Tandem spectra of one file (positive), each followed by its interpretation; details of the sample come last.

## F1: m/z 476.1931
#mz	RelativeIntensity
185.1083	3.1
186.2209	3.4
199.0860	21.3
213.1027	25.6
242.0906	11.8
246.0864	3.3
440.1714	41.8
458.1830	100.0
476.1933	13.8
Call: Likely formula C25H25N5O5 ([M+H]+, ion C25H26N5O5+). Likely class: Diazanaphthalenes. RT = 4.5 min.
Chance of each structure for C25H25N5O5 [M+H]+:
CC1(C)NC2N(C1=O)c1ccccc1C2(O)CC1C(=O)NC(C)(O)c2nc3ccccc3c(=O)n21 (in silico) (0.17)
not listed (0.83)
Fragment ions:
476.1933: C25H26N5O5+ (precursor)
458.1830: C25H24N5O4+ (loss of H2O)
440.1714: C25H22N5O3+ (loss of 2 H2O)
242.0906: C10H14N2O5+•
213.1027: C13H13N2O+
199.0860: C12H11N2O+

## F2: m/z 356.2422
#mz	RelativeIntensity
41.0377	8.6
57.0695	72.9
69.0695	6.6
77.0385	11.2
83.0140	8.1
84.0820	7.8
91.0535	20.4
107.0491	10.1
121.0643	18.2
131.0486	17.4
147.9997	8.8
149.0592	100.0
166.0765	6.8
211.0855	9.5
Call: Ion formula probably C19H34NO5+. A better scan would help confirm this. RT = 4.5 min.
Fragment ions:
149.0592: C9H9O2+
131.0486: C9H7O+
121.0643: C8H9O+
107.0491: C7H7O+
91.0535: C7H7+
77.0385: C6H5+
69.0695: C5H9+
57.0695: C4H9+
41.0377: C3H5+

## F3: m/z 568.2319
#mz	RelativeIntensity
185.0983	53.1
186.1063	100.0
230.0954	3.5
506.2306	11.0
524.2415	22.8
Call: Neutral losses: CO2 to 524.2415. Candidate ion formulas, none certain: C26H38N3O9S+ 0.12. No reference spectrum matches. RT = 4.7 min

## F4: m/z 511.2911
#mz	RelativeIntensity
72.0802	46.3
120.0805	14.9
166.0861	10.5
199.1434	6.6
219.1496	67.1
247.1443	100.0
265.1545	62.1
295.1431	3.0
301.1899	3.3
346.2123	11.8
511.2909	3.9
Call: [M+H]+ of C28H38N4O5; probably Bilaid A, CC(C)C(NC(=O)C(N)Cc1ccccc1)C(=O)NC(C(=O)NC(Cc1ccccc1)C(=O)O)C(C)C or a near isomer. RT = 4.9 min.
Chance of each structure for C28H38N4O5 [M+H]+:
Bilaid A, CC(C)C(NC(=O)C(N)Cc1ccccc1)C(=O)NC(C(=O)NC(Cc1ccccc1)C(=O)O)C(C)C (0.71)
not listed (0.29)
Fragment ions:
511.2909: C28H39N4O5+ (precursor)
346.2123: C19H28N3O3+ (loss of C9H11NO2)
265.1545: C14H21N2O3+
247.1443: C14H19N2O2+
219.1496: C13H19N2O+
199.1434: C10H19N2O2+
166.0861: C9H12NO2+
120.0805: C8H10N+
72.0802: C4H10N+

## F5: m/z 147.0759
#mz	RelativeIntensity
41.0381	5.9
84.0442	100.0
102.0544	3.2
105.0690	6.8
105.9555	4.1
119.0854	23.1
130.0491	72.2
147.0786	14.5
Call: Likely Glutamine, NC(=O)CCC(N)C(=O)O (C5H10N2O3, [M+H]+). RT = 5.0 min.
Chance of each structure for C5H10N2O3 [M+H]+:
Glutamine, NC(=O)CCC(N)C(=O)O (0.86)
not listed (0.14)
Fragment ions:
130.0491: C5H8NO3+ (loss of NH3)
84.0442: C4H6NO+ (loss of CH5NO2)
41.0381: C3H5+ (loss of C2H6N2O3)

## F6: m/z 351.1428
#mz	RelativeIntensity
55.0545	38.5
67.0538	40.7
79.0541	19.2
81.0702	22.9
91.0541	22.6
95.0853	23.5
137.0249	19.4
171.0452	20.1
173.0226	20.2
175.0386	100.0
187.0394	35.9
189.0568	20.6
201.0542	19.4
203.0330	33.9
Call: Ion formula probably C18H23O7+. RT = 5.1 min.
Fragment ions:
203.0330: C11H7O4+ (loss of C7H16O3)
201.0542: C12H9O3+ (loss of C6H14O4)
187.0394: C11H7O3+ (loss of C7H16O4)
175.0386: C10H7O3+ (loss of C8H16O4)
95.0853: C7H11+
91.0541: C7H7+
81.0702: C6H9+
79.0541: C6H7+
67.0538: C5H7+
55.0545: C4H7+

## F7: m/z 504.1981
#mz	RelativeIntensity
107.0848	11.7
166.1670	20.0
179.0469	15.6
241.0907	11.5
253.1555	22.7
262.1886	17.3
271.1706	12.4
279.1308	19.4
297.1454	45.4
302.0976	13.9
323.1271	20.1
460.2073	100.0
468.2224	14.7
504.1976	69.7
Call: Likely formula C27H31NO7 ([M+Na]+, ion C27H31NNaO7+). A better scan would help confirm this. RT = 5.1 min.
Fragment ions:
504.1976: C27H31NNaO7+ (precursor)
460.2073: C26H31NNaO5+ (loss of CO2)
323.1271: C20H19O4+ (loss of C7H12NNaO3)
297.1454: C17H22NaO3+
253.1555: C16H22NaO+
179.0469: C11H8NaO+
107.0848: C8H11+

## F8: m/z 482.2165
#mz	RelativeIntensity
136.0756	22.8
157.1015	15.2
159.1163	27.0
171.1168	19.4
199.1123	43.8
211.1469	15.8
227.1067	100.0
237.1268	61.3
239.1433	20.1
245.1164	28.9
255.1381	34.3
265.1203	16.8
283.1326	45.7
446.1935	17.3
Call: Likely formula C27H31NO7 ([M+H]+, ion C27H32NO7+). Likely class: Carboxylic acids and derivatives. RT = 5.2 min.
Fragment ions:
283.1326: C18H19O3+ (loss of C9H13NO4)
255.1381: C17H19O2+
245.1164: C15H17O3+
239.1433: C17H19O+
237.1268: C17H17O+
227.1067: C15H15O2+
199.1123: C14H15O+
171.1168: C13H15+
159.1163: C12H15+
157.1015: C12H13+
136.0756: C8H10NO+

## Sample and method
Sample origin: Penicillium atrosanguineum
Instrument: 6545 Q-TOF LC/MS
Preparation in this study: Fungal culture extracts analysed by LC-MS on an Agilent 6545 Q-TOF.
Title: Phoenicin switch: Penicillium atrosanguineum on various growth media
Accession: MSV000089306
